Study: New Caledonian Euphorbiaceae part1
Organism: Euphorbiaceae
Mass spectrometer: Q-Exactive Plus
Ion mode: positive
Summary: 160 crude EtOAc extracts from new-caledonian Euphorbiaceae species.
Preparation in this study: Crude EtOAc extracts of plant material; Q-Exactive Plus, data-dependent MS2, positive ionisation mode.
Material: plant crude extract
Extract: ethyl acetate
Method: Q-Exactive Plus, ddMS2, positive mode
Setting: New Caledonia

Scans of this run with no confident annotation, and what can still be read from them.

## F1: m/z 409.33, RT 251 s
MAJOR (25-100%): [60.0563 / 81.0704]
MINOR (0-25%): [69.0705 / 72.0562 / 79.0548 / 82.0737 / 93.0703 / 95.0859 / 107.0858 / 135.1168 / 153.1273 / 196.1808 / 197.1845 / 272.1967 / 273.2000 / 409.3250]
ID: By mass alone: 107.0858 C8H11+, 95.0859 C7H11+, 93.0703 C7H9+, 81.0704 C6H9+, 69.0705 C5H9+. Formula: undetermined. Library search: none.

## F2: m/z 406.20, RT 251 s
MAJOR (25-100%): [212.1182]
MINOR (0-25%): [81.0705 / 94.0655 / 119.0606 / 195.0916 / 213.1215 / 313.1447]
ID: By mass alone: 119.0606 C7H7N2+, 94.0655 C6H8N+. Formula: undetermined. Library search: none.

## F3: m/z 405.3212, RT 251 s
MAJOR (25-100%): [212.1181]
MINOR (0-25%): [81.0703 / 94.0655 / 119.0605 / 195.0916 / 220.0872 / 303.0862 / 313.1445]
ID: By mass alone: 119.0605 C7H7N2+, 94.0655 C6H8N+. Formula: undetermined. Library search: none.

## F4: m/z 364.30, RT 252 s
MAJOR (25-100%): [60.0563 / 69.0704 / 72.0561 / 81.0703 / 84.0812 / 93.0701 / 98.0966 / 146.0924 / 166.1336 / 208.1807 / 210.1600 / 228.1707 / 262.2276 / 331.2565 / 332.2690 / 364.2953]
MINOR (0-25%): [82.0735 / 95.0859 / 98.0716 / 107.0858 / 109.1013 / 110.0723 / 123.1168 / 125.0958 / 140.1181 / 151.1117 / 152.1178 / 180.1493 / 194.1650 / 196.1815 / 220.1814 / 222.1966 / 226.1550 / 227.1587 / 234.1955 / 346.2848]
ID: By mass alone: 146.0924 C5H12N3O2+, 140.1181 C7H14N3+, 123.1168 C9H15+, 109.1013 C8H13+, 107.0858 C8H11+, 98.0966 C6H12N+, 98.0716 C4H8N3+, 95.0859 C7H11+, 93.0701 C7H9+, 84.0812 C5H10N+, 81.0703 C6H9+, 69.0704 C5H9+. Formula: undetermined. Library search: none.

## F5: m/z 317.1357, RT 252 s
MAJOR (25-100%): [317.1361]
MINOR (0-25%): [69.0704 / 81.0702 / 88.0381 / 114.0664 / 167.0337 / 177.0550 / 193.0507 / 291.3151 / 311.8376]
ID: By mass alone: 114.0664 C4H8N3O+, 81.0702 C6H9+, 69.0704 C5H9+. Formula: undetermined. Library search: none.

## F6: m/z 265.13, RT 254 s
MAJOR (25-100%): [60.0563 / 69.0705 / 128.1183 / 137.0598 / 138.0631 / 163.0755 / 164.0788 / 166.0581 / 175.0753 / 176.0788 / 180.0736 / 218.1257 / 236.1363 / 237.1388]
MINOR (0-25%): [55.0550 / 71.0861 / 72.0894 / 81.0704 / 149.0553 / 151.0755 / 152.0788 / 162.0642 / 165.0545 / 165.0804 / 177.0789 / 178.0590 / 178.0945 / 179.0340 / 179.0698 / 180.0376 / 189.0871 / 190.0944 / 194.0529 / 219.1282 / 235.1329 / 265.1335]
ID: By mass alone: 128.1183 C6H14N3+, 81.0704 C6H9+, 71.0861 C5H11+, 69.0705 C5H9+, 55.0550 C4H7+. Formula: undetermined. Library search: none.

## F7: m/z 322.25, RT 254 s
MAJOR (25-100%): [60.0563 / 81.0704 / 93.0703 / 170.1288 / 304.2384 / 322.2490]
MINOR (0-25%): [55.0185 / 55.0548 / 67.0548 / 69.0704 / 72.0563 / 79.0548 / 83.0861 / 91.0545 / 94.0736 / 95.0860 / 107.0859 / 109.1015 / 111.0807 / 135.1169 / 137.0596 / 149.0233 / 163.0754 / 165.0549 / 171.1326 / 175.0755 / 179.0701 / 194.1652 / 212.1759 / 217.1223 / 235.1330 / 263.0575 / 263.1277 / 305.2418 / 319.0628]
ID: By mass alone: 170.1288 C8H16N3O+, 111.0807 C7H11O+, 109.1015 C8H13+, 107.0859 C8H11+, 95.0860 C7H11+, 93.0703 C7H9+, 91.0545 C7H7+, 83.0861 C6H11+, 81.0704 C6H9+, 79.0548 C6H7+, 69.0704 C5H9+. Formula: undetermined. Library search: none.

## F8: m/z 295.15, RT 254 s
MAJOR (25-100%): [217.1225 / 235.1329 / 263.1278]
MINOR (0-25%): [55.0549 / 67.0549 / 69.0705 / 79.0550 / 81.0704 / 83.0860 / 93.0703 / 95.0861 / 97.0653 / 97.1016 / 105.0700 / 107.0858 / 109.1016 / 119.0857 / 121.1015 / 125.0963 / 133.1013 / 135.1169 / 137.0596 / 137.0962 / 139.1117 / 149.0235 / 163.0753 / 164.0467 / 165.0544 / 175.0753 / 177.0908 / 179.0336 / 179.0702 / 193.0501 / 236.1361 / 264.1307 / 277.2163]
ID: By mass alone: 139.1117 C9H15O+, 137.0962 C9H13O+, 133.1013 C10H13+, 125.0963 C8H13O+, 119.0857 C9H11+, 109.1016 C8H13+, 107.0858 C8H11+, 105.0700 C8H9+, 97.0653 C6H9O+, 95.0861 C7H11+, 93.0703 C7H9+, 83.0860 C6H11+, 81.0704 C6H9+, 79.0550 C6H7+, 69.0705 C5H9+, 67.0549 C5H7+, 55.0549 C4H7+. Formula: undetermined. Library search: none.

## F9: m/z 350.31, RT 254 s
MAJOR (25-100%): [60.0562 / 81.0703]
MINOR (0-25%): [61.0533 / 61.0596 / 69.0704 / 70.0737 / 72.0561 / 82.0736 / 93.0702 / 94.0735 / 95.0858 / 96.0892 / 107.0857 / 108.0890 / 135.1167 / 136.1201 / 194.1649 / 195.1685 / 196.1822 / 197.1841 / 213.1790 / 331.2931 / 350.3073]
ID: By mass alone: 107.0857 C8H11+, 95.0858 C7H11+, 93.0702 C7H9+, 81.0703 C6H9+, 69.0704 C5H9+. Formula: undetermined. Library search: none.

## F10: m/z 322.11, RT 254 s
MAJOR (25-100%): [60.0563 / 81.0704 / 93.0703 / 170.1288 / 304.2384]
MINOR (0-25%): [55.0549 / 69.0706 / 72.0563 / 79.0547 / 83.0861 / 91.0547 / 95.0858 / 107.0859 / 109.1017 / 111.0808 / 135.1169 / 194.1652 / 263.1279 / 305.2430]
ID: By mass alone: 111.0808 C7H11O+, 109.1017 C8H13+, 107.0859 C8H11+, 95.0858 C7H11+, 93.0703 C7H9+, 91.0547 C7H7+, 81.0704 C6H9+, 69.0706 C5H9+. Formula: undetermined. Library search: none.

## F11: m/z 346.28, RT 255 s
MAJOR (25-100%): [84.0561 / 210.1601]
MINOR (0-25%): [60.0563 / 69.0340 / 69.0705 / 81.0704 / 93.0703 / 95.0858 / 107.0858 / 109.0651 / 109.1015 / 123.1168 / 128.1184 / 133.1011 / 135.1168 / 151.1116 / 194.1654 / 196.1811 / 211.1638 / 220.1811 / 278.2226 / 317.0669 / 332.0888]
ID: By mass alone: 128.1184 C6H14N3+, 109.0651 C7H9O+, 107.0858 C8H11+, 95.0858 C7H11+, 93.0703 C7H9+, 81.0704 C6H9+, 69.0705 C5H9+, 69.0340 C4H5O+. Formula: undetermined. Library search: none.

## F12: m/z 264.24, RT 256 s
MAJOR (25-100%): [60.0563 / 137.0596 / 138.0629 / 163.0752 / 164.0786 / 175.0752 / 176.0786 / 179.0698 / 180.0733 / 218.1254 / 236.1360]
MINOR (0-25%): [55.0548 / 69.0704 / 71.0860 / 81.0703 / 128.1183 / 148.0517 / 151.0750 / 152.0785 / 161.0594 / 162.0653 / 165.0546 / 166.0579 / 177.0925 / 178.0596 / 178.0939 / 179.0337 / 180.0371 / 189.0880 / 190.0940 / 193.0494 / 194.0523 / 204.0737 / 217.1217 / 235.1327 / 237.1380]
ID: By mass alone: 128.1183 C6H14N3+, 71.0860 C5H11+, 69.0704 C5H9+, 55.0548 C4H7+. Formula: undetermined. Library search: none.

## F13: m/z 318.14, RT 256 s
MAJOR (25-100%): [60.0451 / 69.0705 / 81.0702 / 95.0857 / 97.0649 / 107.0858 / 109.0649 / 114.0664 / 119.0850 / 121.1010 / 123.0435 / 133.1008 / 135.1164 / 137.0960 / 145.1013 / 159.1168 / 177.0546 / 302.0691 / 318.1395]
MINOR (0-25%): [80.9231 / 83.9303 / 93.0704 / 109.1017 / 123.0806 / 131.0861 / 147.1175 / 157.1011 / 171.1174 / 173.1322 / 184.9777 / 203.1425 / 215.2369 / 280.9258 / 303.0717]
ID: By mass alone: 114.0664 C4H8N3O+, 109.1017 C8H13+, 109.0649 C7H9O+, 107.0858 C8H11+, 97.0649 C6H9O+, 95.0857 C7H11+, 93.0704 C7H9+, 81.0702 C6H9+, 69.0705 C5H9+, 60.0451 C2H6NO+. Formula: undetermined. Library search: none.

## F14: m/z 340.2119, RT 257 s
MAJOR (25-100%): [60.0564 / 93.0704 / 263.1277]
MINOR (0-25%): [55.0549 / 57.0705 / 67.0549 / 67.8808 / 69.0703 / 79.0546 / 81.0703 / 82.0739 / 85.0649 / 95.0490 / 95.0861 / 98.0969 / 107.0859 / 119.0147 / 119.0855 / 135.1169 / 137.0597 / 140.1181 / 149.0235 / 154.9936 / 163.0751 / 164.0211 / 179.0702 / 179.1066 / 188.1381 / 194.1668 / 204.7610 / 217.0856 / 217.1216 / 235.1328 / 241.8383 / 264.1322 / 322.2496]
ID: By mass alone: 140.1181 C7H14N3+, 119.0855 C9H11+, 107.0859 C8H11+, 98.0969 C6H12N+, 93.0704 C7H9+, 85.0649 C5H9O+, 81.0703 C6H9+, 69.0703 C5H9+, 57.0705 C4H9+. Formula: undetermined. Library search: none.

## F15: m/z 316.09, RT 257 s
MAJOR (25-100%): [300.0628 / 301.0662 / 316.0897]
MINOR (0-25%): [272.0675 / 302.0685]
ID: Likely formula C17H14O6 ([M+H]+, ion C17H15O6+). Class: Flavonoids. What was isolated is the M+1 isotope of that ion.

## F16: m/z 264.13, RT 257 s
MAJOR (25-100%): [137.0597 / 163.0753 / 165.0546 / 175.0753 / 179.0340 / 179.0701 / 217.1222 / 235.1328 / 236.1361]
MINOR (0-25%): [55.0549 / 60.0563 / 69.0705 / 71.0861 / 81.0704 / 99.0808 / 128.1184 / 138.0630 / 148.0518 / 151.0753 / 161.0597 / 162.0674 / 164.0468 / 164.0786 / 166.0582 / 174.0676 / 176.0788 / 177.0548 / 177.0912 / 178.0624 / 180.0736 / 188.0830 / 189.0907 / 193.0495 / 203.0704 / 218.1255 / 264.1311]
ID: Likely calcium adduct ion: CaC10H26NO2S+.
